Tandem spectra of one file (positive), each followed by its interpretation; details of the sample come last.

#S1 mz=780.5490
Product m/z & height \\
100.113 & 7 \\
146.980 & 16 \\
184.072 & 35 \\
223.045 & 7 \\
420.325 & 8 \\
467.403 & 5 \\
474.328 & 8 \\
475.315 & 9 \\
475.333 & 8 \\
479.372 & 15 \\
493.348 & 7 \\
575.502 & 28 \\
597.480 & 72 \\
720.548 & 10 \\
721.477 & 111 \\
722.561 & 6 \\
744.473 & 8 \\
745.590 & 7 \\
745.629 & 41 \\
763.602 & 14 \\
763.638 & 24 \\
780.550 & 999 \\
Losses from the precursor: C3H9N to 721.477. By mass alone: 100.113 C6H14N+. RT 530 s.

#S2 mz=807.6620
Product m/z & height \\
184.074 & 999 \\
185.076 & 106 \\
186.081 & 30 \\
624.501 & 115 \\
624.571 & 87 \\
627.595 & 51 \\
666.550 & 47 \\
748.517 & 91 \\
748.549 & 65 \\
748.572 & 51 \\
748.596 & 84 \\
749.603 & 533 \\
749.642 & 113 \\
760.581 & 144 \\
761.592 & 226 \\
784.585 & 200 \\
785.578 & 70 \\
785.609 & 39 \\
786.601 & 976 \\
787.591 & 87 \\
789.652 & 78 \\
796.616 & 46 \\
Tentative composition C44H92N2O8P+. RT 435 s.
Peak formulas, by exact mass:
  789.652 = C44H90N2O7P+
  749.642 = C43H90O7P+
  749.603 = C42H86O8P+
  624.571 = C42H74NO2+
  624.501 = C33H71NO7P+
  184.074 = C5H15NO4P+

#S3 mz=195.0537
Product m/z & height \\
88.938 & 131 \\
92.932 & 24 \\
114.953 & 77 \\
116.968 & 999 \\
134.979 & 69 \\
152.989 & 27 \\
Likely inorganic or metal-containing ion. RT 746 s.

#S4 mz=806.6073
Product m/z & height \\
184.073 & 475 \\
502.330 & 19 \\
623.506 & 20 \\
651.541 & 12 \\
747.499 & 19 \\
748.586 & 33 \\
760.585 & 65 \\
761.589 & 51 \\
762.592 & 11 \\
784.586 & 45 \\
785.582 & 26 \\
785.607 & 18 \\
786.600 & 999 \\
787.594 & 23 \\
Tentative composition C47H85NO7P+. The call may need more than this one scan. RT 420 s.

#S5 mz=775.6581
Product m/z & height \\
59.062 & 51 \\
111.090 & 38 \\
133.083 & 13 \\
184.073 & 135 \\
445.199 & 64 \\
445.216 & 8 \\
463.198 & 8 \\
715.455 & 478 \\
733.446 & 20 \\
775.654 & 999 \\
Tentative composition C47H87N2O6+. This ion alone may not settle the call. RT 551 s.

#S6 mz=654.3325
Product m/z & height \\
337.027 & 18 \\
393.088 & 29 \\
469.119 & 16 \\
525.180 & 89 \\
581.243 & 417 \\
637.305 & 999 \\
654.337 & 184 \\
[M+NH4]+ of C33H50O8P2; best candidate, uncertain: CC(C)(C)c1ccc(OP2(=O)OCC3(CO2)COP(=O)(Oc2ccc(C(C)(C)C)cc2C(C)(C)C)OC3)c(C(C)(C)C)c1. RT 271 s.
Structure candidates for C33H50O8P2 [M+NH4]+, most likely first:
  CC(C)(C)c1ccc(OP2(=O)OCC3(CO2)COP(=O)(Oc2ccc(C(C)(C)C)cc2C(C)(C)C)OC3)c(C(C)(C)C)c1 0.63
  something else 0.37
Peak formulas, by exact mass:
  654.337 = precursor
  637.305 = C33H51O8P2+
  581.243 = C29H43O8P2+
  525.180 = C25H35O8P2+

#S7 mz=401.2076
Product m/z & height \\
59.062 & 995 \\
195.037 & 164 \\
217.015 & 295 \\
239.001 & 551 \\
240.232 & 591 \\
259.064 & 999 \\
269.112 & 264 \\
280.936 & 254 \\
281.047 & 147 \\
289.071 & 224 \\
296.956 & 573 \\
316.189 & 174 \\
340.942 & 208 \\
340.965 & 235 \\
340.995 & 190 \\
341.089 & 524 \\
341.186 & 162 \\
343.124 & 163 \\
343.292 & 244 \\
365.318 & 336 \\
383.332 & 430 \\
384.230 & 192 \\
Losses from the precursor: C2H4O2 to 341.186. RT 926 s.

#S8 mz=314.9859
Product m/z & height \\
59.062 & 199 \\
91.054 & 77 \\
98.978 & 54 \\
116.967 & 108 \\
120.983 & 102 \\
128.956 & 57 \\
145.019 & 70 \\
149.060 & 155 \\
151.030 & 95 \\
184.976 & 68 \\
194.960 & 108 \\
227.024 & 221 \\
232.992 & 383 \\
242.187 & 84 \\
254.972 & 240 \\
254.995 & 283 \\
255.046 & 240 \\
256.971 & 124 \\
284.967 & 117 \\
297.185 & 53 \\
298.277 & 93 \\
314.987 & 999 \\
By mass alone: 91.054 C7H7+. RT 796 s.

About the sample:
Organism or sample type: Homo sapiens
Material: fasted plasma
Method: positive mode QTOF
Clinical group: bipolar disorder
Title: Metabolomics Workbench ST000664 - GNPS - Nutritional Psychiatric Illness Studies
